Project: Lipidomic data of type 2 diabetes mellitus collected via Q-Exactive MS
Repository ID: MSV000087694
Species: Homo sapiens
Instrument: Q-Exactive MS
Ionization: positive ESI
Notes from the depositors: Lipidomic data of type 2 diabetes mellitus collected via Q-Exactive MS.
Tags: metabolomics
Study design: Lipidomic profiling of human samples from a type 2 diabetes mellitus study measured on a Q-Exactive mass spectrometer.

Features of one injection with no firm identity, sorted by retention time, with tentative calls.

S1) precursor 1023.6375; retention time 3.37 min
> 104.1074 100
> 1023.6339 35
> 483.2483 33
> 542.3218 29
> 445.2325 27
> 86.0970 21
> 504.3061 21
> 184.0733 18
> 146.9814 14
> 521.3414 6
Small ions: 104.1074 C5H14NO+, 86.0970 C5H12N+. Often a marker: 104.1074 (choline); isomers are possible.

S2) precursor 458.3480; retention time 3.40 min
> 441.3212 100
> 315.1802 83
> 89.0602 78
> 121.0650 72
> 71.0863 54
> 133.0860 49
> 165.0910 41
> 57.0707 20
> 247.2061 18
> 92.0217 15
The ion is C25H48NO6+. Confidence 1.00.
Assigned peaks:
57.0707: C4H9+
71.0863: C5H11+
121.0650: C8H9O+
165.0910: C10H13O2+
247.2061: C17H27O+

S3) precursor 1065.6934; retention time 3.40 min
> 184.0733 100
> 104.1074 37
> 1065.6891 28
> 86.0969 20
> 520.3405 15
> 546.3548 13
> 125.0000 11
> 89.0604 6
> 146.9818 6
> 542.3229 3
Small ions: 104.1074 C5H14NO+, 89.0604 C4H9O2+, 86.0969 C5H12N+. Often a marker: 104.1074 (choline); isomers are possible.

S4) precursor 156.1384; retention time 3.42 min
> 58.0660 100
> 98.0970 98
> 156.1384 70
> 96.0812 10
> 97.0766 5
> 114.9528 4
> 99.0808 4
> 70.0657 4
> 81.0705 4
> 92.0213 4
[M+H]+ of C9H17NO; best candidate, uncertain: Triacetonamine, CC1(C)CC(=O)CC(C)(C)N1. Confidence 0.66.
Assigned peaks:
58.0660: C3H8N+ (loss of C6H10O)
96.0812: C6H10N+ (loss of C3H8O)
98.0970: C6H12N+ (loss of C3H6O)
99.0808: C6H11O+ (loss of C3H7N)
156.1384: C9H18NO+ (precursor)
Chance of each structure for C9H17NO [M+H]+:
Triacetonamine, CC1(C)CC(=O)CC(C)(C)N1 (0.66)
not listed (0.34)

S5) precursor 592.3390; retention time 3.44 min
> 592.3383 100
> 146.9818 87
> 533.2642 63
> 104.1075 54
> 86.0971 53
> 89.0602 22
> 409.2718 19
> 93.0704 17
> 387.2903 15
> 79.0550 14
Likely the lipid LPC 22:5 (C30H52NO7P, [M+Na]+). Confidence 0.79.
Assigned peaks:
79.0550: C6H7+
86.0971: C5H12N+
93.0704: C7H9+
104.1075: C5H14NO+
146.9818: C2H5NaO4P+
387.2903: C25H39O3+
533.2642: C27H43NaO7P+ (loss of C3H9N)
592.3383: C30H52NNaO7P+ (precursor)

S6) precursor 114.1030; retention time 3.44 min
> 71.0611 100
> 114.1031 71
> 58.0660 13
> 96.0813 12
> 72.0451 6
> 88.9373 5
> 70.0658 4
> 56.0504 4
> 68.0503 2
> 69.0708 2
C5H12N3+; most likely C5H11N3 as [M+H]+. No structure assigned. Confidence 0.73.
Assigned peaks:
58.0660: C3H8N+ (loss of C2H4N2)
71.0611: C3H7N2+ (loss of C2H5N)
114.1031: C5H12N3+ (precursor)

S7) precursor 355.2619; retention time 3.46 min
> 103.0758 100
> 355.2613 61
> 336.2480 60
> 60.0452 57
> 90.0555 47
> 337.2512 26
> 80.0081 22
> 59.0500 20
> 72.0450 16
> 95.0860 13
Tentative composition C19H35N2O4+. Confidence 0.74.
Assigned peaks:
59.0500: C3H7O+
60.0452: C2H6NO+
72.0450: C3H6NO+
90.0555: C3H8NO2+
95.0860: C7H11+
103.0758: C5H11O2+
355.2613: C19H35N2O4+ (precursor)

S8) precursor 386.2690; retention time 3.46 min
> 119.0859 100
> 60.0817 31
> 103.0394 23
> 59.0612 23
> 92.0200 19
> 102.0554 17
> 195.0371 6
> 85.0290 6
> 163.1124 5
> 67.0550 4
Small ions: 119.0859 C9H11+, 103.0394 C4H7O3+, 102.0554 C4H8NO2+, 85.0290 C4H5O2+.

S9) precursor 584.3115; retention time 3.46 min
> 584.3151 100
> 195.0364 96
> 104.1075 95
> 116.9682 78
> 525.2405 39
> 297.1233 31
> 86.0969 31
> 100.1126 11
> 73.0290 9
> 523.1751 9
A weak lead: LPC 20:3, C28H52NO7P, [M+K]+. This ion alone may not settle the call. Confidence 0.53.
Assigned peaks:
73.0290: C3H5O2+
86.0969: C5H12N+
100.1126: C6H14N+
104.1075: C5H14NO+
525.2405: C25H43KO7P+ (loss of C3H9N)
584.3151: C28H52KNO7P+ (precursor)

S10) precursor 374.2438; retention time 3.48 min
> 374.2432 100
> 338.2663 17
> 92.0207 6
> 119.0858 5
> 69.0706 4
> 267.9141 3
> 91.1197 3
Tentative composition C21H32N3O3+. This scan alone may not settle the call.

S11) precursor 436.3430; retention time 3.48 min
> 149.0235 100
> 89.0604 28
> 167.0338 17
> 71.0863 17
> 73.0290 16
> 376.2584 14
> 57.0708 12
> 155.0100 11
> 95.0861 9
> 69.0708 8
Tentative composition C26H46NO4+. Confidence 0.70.
Assigned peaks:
57.0708: C4H9+
69.0708: C5H9+
71.0863: C5H11+
73.0290: C3H5O2+
95.0861: C7H11+
149.0235: C8H5O3+
167.0338: C8H7O4+
Chance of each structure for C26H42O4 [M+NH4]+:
Diisononyl phthalate, CC(C)CCCCCCOC(=O)c1ccccc1C(=O)OCCCCCCC(C)C (0.23)
Dinonyl phthalate, CCCCCCCCCOC(=O)c1ccccc1C(=O)OCCCCCCCCC (0.04)
not listed (0.73)

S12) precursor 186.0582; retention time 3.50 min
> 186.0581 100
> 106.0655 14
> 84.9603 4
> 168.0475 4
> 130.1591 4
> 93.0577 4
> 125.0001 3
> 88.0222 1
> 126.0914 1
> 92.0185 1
Neutral losses: H2O to 168.0475. Formula candidates: C8H12NO2S+ (score 0.61, explains 43%). The first would be C8H11NO2S as [M+H]+. Assuming C8H12NO2S+: main product ions: 168.0475 C8H10NOS+, 126.0914 C7H12NO+, 106.0655 C7H8N+, 88.0222 C3H6NS+.

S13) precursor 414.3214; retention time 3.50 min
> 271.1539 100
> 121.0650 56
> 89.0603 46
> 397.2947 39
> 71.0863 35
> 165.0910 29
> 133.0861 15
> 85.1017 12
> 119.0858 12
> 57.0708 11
The ion is C23H44NO5+. Confidence 1.00.
Assigned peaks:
57.0708: C4H9+
71.0863: C5H11+
85.1017: C6H13+
119.0858: C9H11+
121.0650: C8H9O+
165.0910: C10H13O2+

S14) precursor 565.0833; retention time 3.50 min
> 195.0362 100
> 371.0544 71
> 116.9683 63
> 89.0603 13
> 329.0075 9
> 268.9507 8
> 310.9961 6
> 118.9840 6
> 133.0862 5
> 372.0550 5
Small ions: 133.0862 C6H13O3+, 89.0603 C4H9O2+.

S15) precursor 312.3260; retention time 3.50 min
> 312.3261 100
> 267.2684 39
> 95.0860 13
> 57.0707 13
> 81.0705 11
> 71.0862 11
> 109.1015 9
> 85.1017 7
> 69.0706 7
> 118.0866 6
C20H42NO+; most likely C20H41NO as [M+H]+. No structure assigned. Confidence 0.87.
Assigned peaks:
57.0707: C4H9+
69.0706: C5H9+
71.0862: C5H11+
81.0705: C6H9+
85.1017: C6H13+
95.0860: C7H11+
109.1015: C8H13+
267.2684: C18H35O+ (loss of C2H7N)
312.3261: C20H42NO+ (precursor)

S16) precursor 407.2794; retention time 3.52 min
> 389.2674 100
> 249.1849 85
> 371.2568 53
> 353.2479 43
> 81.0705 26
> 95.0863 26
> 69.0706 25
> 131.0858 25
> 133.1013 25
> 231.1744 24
C24H39O5+; most likely C24H38O5 as [M+H]+. No structure assigned. Confidence 0.73.
Assigned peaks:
69.0706: C5H9+
81.0705: C6H9+
95.0863: C7H11+
131.0858: C10H11+
133.1013: C10H13+
231.1744: C16H23O+ (loss of C8H16O4)
249.1849: C16H25O2+ (loss of C8H14O3)
353.2479: C24H33O2+ (loss of 3 H2O)

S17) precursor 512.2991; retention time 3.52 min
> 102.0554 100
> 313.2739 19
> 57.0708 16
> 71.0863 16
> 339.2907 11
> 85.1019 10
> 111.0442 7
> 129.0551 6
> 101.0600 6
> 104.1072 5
Formula candidates: C23H47NO9P+ (score 0.58, explains 87%). The first would be C23H46NO9P as [M+H]+. Assuming C23H47NO9P+: assigned ions: 339.2907 C21H39O3+, 313.2739 C19H37O3+, 129.0551 C6H9O3+, 111.0442 C6H7O2+, 104.1072 C5H14NO+, 102.0554 C4H8NO2+, 101.0600 C5H9O2+, 85.1019 C6H13+, 71.0863 C5H11+, 57.0708 C4H9+.

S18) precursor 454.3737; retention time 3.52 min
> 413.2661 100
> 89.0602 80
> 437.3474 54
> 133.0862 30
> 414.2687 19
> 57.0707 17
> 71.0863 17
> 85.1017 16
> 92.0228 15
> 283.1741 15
The ion is C23H52NO7+.

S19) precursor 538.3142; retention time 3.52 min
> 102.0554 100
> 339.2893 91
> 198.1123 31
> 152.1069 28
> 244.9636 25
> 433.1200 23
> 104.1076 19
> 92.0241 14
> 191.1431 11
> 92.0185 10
Small ions: 104.1076 C5H14NO+, 102.0554 C4H8NO2+. Often a marker: 104.1076 (choline); isomers are possible.

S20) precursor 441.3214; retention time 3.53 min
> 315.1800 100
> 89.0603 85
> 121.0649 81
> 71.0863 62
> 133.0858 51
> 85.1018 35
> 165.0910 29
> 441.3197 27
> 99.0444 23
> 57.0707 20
The ion is C25H45O6+. Likely class: Benzene and substituted derivatives. Confidence 0.99.
Assigned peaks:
57.0707: C4H9+
71.0863: C5H11+
85.1018: C6H13+
99.0444: C5H7O2+
121.0649: C8H9O+
165.0910: C10H13O2+
441.3197: C25H45O6+ (precursor)

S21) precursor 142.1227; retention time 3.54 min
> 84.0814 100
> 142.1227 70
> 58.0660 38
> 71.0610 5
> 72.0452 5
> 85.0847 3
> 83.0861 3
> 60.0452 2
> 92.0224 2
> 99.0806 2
C8H16NO+; most likely C8H15NO as [M+H]+. No structure assigned. Confidence 0.72.
Assigned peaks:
58.0660: C3H8N+ (loss of C5H8O)
72.0452: C3H6NO+ (loss of C5H10)
84.0814: C5H10N+ (loss of C3H6O)
142.1227: C8H16NO+ (precursor)

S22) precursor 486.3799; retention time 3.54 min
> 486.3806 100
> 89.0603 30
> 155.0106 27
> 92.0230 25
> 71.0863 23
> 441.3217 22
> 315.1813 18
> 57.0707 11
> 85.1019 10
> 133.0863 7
C27H52NO6+; most likely C27H48O6 as [M+NH4]+. No structure assigned. This scan alone may not settle the call. Confidence 0.77.
Assigned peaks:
57.0707: C4H9+
71.0863: C5H11+
85.1019: C6H13+
315.1813: C16H27O6+ (loss of C11H25N)
441.3217: C25H45O6+ (loss of C2H7N)
486.3806: C27H52NO6+ (precursor)

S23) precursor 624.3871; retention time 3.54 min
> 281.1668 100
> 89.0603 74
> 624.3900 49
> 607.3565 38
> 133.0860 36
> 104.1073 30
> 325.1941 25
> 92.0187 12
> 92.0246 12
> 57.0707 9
Small ions: 133.0860 C6H13O3+, 104.1073 C5H14NO+, 92.0246 C4H2N3+, 89.0603 C4H9O2+. Often a marker: 133.0860 (polyethylene glycol unit), 104.1073 (choline), 89.0603 (polyethylene glycol unit); isomers are possible.

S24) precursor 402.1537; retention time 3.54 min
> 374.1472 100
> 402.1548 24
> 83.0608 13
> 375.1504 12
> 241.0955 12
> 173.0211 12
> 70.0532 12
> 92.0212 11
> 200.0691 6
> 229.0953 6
Small ions: 83.0608 C4H7N2+.

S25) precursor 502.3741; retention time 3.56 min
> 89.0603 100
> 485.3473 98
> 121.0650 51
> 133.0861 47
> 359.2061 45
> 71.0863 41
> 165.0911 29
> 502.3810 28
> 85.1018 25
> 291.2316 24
[M+NH4]+ of C27H48O7; a weak lead is CCCCCCCCCc1ccc(OCCOCCOCCOCCOCCOCCO)cc1 or something close to it. Confidence 0.51.
Assigned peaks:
71.0863: C5H11+
85.1018: C6H13+
121.0650: C8H9O+
165.0911: C10H13O2+
502.3810: C27H52NO7+ (precursor)
Chance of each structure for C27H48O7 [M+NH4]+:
CCCCCCC(C)(C)c1ccc(OCCOCCOCCOCCOCCOCCO)cc1 (0.21)
CCCCCCCCCc1ccc(OCCOCCOCCOCCOCCOCCO)cc1 (0.14)
not listed (0.65)

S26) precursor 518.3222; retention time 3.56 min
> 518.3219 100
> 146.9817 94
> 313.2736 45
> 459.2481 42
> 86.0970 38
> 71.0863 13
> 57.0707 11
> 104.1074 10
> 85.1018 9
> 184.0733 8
Likely the lipid LPC 16:0 (C24H50NO7P, [M+Na]+). Confidence 0.73.
Assigned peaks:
57.0707: C4H9+
71.0863: C5H11+
85.1018: C6H13+
86.0970: C5H12N+
104.1074: C5H14NO+
146.9817: C2H5NaO4P+
518.3219: C24H50NNaO7P+ (precursor)

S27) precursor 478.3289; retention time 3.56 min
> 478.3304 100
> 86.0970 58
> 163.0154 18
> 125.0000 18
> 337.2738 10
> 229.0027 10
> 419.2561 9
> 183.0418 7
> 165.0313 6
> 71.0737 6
Likely the lipid LPC 16:0 (C24H50NO7P, [M+H-H2O]+). Confidence 0.78.
Assigned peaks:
86.0970: C5H12N+
125.0000: C2H6O4P+
163.0154: C5H8O4P+
165.0313: C5H10O4P+
183.0418: C5H12O5P+
419.2561: C21H40O6P+ (loss of C3H9N)
478.3304: C24H49NO6P+ (precursor)

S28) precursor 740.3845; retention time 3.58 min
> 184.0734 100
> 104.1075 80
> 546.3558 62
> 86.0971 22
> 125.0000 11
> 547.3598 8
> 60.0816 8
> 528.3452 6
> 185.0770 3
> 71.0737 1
Small ions: 104.1075 C5H14NO+, 86.0971 C5H12N+. Often a marker: 104.1075 (choline); isomers are possible.

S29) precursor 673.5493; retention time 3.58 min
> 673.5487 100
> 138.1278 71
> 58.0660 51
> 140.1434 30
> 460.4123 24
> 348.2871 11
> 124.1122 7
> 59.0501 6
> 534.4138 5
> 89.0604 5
Small ions: 140.1434 C9H18N+, 138.1278 C9H16N+, 124.1122 C8H14N+, 89.0604 C4H9O2+.

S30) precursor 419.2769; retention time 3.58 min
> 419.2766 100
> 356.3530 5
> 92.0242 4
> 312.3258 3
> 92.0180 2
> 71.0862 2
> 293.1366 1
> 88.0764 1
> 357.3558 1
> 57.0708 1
Small ions: 92.0242 C4H2N3+, 88.0764 C4H10NO+, 71.0862 C5H11+.

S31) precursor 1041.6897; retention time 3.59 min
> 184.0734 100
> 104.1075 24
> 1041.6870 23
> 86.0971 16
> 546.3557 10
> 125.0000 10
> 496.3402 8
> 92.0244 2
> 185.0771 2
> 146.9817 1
Small ions: 104.1075 C5H14NO+, 86.0971 C5H12N+. Often a marker: 104.1075 (choline); isomers are possible.

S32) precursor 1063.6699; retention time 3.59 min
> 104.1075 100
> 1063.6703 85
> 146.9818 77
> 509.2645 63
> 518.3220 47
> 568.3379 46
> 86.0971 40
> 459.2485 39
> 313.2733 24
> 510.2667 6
Small ions: 104.1075 C5H14NO+, 86.0971 C5H12N+. Often a marker: 104.1075 (choline); isomers are possible.

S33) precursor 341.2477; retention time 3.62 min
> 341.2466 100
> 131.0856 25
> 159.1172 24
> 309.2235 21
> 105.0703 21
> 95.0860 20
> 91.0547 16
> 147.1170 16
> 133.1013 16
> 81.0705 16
Neutral losses: CH4O to 309.2235. Formula candidates: C23H33O2+ (score 0.83, explains 82%). Assuming C23H33O2+: peaks explained: 309.2235 C22H29O+, 159.1172 C12H15+, 147.1170 C11H15+, 133.1013 C10H13+, 131.0856 C10H11+, 105.0703 C8H9+, 95.0860 C7H11+, 91.0547 C7H7+, 81.0705 C6H9+.

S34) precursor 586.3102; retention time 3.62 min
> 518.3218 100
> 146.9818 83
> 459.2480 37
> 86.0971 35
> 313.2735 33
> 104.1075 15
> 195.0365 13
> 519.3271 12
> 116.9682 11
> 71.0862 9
Small ions: 104.1075 C5H14NO+, 86.0971 C5H12N+, 71.0862 C5H11+. Often a marker: 104.1075 (choline), 86.0971 (leucine or isoleucine immonium); isomers are possible.
